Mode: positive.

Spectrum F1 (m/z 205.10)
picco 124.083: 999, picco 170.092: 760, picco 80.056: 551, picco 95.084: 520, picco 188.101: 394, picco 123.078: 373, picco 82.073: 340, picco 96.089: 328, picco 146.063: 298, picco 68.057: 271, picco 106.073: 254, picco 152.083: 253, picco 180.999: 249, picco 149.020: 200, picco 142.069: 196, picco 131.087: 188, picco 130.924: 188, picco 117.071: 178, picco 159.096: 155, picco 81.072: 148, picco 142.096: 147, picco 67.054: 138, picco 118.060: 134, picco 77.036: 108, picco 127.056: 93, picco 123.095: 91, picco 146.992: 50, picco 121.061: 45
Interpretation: Likely inorganic or metal-containing ion. This scan alone may not settle the call. Estimated probability 0.78. Retention 5.6 min.

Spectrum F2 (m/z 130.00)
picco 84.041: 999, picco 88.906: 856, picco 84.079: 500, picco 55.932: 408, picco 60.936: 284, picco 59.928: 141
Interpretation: Likely inorganic or metal-containing ion. This scan alone may not settle the call. Estimated probability 0.78. Retention 5.6 min.

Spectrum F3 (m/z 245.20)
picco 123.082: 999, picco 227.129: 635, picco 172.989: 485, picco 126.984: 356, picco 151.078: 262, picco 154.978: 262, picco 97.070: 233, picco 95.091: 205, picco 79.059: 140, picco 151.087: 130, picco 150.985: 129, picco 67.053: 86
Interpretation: Likely inorganic or metal-containing ion. This scan alone may not settle the call. Estimated probability 0.78. Retention 5.6 min.

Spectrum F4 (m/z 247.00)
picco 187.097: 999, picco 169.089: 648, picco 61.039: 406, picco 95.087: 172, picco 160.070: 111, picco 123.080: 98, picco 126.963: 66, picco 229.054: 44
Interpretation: Likely inorganic or metal-containing ion. This scan alone may not settle the call. Estimated probability 0.78. Retention 5.7 min.

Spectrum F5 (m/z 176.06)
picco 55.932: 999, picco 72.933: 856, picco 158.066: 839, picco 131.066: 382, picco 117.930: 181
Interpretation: Likely inorganic or metal-containing ion. This scan alone may not settle the call. Estimated probability 0.78. Retention 5.7 min.

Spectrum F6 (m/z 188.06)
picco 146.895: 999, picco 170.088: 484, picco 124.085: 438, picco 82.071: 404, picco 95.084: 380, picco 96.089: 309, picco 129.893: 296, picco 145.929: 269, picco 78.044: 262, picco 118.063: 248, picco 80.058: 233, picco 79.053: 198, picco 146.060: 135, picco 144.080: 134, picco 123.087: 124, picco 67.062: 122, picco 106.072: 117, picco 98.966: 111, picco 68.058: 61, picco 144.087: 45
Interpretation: Likely inorganic or metal-containing ion. This scan alone may not settle the call. Estimated probability 0.78. Retention 5.7 min.

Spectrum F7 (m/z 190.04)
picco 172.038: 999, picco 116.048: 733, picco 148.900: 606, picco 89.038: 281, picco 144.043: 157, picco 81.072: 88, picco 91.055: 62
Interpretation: Likely inorganic or metal-containing ion. This scan alone may not settle the call. Estimated probability 0.78. Retention 5.7 min.

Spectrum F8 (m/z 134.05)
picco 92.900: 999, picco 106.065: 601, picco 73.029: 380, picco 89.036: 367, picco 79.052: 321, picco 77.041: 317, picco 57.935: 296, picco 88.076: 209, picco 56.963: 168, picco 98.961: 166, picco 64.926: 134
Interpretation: Likely inorganic or metal-containing ion. This scan alone may not settle the call. Estimated probability 0.78. Retention 5.7 min.

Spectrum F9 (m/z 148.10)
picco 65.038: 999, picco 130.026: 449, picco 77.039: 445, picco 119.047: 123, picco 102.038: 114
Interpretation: Likely inorganic or metal-containing ion. This scan alone may not settle the call. Estimated probability 0.78. Retention 5.7 min.

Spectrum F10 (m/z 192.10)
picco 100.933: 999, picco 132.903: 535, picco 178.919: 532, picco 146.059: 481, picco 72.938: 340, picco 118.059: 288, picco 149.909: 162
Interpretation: Likely inorganic or metal-containing ion. This scan alone may not settle the call. Estimated probability 0.78. Retention 5.7 min.

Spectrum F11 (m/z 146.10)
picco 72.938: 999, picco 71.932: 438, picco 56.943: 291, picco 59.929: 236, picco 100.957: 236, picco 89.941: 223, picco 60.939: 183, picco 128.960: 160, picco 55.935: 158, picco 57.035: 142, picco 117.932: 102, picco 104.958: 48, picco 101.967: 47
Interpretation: Likely inorganic or metal-containing ion. Estimated probability 0.80. Retention 5.7 min.

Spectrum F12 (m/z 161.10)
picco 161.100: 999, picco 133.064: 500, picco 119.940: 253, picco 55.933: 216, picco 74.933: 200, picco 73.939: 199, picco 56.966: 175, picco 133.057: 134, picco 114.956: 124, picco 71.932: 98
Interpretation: Likely inorganic or metal-containing ion. This scan alone may not settle the call. Estimated probability 0.78. Retention 5.7 min.

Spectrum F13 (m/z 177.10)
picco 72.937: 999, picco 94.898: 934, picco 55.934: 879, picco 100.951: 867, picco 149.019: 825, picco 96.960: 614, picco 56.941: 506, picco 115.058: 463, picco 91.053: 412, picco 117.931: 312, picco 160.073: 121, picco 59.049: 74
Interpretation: Likely inorganic or metal-containing ion. This scan alone may not settle the call. Estimated probability 0.78. Retention 5.7 min.

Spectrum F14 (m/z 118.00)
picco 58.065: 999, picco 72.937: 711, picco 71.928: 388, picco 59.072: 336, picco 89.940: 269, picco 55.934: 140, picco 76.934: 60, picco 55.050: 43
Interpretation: Likely inorganic or metal-containing ion. Estimated probability 0.80. Retention 5.7 min.

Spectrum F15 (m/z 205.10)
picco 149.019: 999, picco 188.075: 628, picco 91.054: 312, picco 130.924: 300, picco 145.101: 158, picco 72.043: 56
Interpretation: Likely inorganic or metal-containing ion. This scan alone may not settle the call. Estimated probability 0.78. Retention 5.7 min.

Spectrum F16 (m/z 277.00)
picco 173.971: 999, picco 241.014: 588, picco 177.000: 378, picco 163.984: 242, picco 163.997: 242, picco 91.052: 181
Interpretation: Likely inorganic or metal-containing ion. This scan alone may not settle the call. Estimated probability 0.78. Retention 5.7 min.

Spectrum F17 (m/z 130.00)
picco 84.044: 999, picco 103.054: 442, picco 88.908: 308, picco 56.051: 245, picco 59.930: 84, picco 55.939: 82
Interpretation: Likely inorganic or metal-containing ion. This scan alone may not settle the call. Estimated probability 0.78. Retention 5.7 min.

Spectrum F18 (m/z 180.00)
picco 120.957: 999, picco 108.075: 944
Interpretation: Likely inorganic or metal-containing ion. This scan alone may not settle the call. Estimated probability 0.78. Retention 5.7 min.

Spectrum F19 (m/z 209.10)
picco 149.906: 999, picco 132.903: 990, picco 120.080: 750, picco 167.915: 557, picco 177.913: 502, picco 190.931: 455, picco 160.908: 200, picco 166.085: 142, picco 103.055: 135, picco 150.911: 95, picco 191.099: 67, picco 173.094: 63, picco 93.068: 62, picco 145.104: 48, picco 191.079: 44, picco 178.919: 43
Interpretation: Likely inorganic or metal-containing ion. This scan alone may not settle the call. Estimated probability 0.78. Retention 5.7 min.

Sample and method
Organism: Mus musculus
Mass spectrometer: ABI Sciex 5600 TripleTOF
Sample metadata: treatment: none (chow diet); genotype: Ahr heterozygous (Ahr+/-); material: serum
Project: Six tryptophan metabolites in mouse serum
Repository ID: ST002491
